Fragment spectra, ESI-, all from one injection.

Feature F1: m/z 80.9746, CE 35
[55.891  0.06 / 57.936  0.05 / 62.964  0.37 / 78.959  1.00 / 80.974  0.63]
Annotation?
The ion is H2O3P-. Possibly formed in the source. RT 121 s.

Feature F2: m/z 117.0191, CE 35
[73.029  1.00 [C3H5O2- loss of CO2] / 99.008  0.07 [C4H3O3- loss of H2O] / 99.926  0.40 / 117.019  0.14 [C4H5O4- (precursor)]]
Best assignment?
[M-H]- of C4H6O4, probably Succinic acid, O=C(O)CCC(=O)O. Confidence 0.75. RT 124 s.
Ranked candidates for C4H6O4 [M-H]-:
  Succinic acid, O=C(O)CCC(=O)O 0.75
  none of these 0.25

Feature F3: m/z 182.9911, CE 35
[71.014  0.91 [C3H3O2- loss of C2HNaO4] / 74.067  0.05 / 115.003  1.00 [C4H3O4- loss of CHNaO2] / 179.170  0.05]
What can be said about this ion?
[M-H+HCOONa]- of C4H4O4; best candidate, uncertain: Fumaric acid, O=C(O)C=CC(=O)O. This ion alone may not settle the call. Confidence 0.62. RT 126 s.

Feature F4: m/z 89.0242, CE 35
[60.993  0.01 [CHO3- loss of C2H4] / 71.014  0.04 [C3H3O2- loss of H2O] / 87.009  0.02 / 89.024  1.00 [C3H5O3- (precursor)]]
Identity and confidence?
[M-H]- of C3H6O3, probably Lactic acid, CC(O)C(=O)O. Confidence 0.87. RT 125 s.
Ranked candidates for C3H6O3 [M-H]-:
  Lactic acid, CC(O)C(=O)O 0.87
  Dihydroxyacetone, O=C(CO)CO 0.06
  none of these 0.07

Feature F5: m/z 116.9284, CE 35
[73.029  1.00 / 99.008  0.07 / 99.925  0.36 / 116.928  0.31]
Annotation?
Likely inorganic or metal-containing ion. A better scan would help confirm this. Confidence 0.78. The spectrum may be mixed. RT 125 s.

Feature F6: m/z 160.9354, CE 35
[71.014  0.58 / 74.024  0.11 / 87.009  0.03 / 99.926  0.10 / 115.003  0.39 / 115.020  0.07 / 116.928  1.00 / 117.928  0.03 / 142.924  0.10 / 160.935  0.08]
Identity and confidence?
Reads as iron adduct ion (FeCH3N3OS-). Confidence 0.95. RT 124 s.

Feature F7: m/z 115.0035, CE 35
[59.014  0.03 / 71.014  1.00 [C3H3O2- loss of CO2] / 97.931  0.21 / 115.003  0.08 [C4H3O4- (precursor)]]
Best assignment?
[M-H]- of C4H4O4; best candidate, uncertain: Fumaric acid, O=C(O)C=CC(=O)O. Confidence 0.67. RT 124 s.
Ranked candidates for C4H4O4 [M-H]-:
  Fumaric acid, O=C(O)C=CC(=O)O 0.67
  none of these 0.33

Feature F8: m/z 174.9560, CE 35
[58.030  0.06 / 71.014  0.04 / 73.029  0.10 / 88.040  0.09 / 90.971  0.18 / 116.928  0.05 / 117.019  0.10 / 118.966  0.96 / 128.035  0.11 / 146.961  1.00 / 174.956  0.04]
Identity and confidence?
Reads as calcium adduct ion (CaC3H3O6-). Confidence 0.89. RT 122 s.

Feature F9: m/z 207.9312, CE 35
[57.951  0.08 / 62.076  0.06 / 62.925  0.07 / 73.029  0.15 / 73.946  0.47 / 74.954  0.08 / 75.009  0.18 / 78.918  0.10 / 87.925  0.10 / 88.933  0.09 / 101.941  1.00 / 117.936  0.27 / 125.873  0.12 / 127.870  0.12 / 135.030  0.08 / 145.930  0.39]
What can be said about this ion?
Likely inorganic or metal-containing ion. Confidence 0.80. RT 121 s.

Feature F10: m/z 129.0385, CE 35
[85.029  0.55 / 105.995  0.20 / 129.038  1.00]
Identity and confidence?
Best ion formula, uncertain: C5H6NO3-. The selected precursor is its M+1 isotope peak. Confidence 0.84. The spectrum may be mixed. RT 124 s.

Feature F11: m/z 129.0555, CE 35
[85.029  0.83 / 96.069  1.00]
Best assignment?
The ion is C6H9O3-. A better scan would help confirm this. The spectrum may be mixed. RT 123 s.

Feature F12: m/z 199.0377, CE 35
[62.964  1.00 / 78.959  0.11 [O3P- loss of C5H12O3] / 80.974  0.57 [H2O3P- loss of C5H10O3] / 98.957  0.09 / 114.951  0.15 / 142.946  0.07 / 199.037  0.42 [C5H12O6P- (precursor)]]
What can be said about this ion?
Ion C5H12O6P-, likely [M-H]- of C5H13O6P; structure open. A better scan would help confirm this. Confidence 0.88. RT 126 s.
Ranked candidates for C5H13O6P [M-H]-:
  [(2R,3S)-2,3,4-trihydroxypentyl] dihydrogen phosphite, CC(O)C(O)C(O)COP(O)O 0.09
  OCC(CO)(CO)COP(O)O 0.03
  none of these 0.88

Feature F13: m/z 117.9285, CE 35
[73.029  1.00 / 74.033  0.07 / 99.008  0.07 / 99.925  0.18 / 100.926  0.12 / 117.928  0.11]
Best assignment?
Likely inorganic or metal-containing ion. A better scan would help confirm this. Confidence 0.78. RT 121 s.

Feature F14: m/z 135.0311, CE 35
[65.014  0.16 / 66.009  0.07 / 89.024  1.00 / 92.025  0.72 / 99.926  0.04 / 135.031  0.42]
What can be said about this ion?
The ion is C5H3N4O-. RT 122 s.

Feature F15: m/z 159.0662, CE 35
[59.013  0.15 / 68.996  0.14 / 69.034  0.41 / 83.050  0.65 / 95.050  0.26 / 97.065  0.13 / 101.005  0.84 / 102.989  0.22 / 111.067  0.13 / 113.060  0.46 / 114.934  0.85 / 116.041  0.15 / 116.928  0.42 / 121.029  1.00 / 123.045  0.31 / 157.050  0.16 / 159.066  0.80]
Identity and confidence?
The ion is C7H11O4-. RT 124 s.

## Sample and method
Sample origin: Homo sapiens
Acquired on: Thermo Fusion Tribrid Orbitrap
Run details: clinical group: ulcerative colitis; treatment: before FMT-AID; material: colon biopsy; chromatography: Reversed phase; ACQUITY UPLC CSH C18 (100 x 1 mm, 1.7 um); sample source: Biopsy
Project: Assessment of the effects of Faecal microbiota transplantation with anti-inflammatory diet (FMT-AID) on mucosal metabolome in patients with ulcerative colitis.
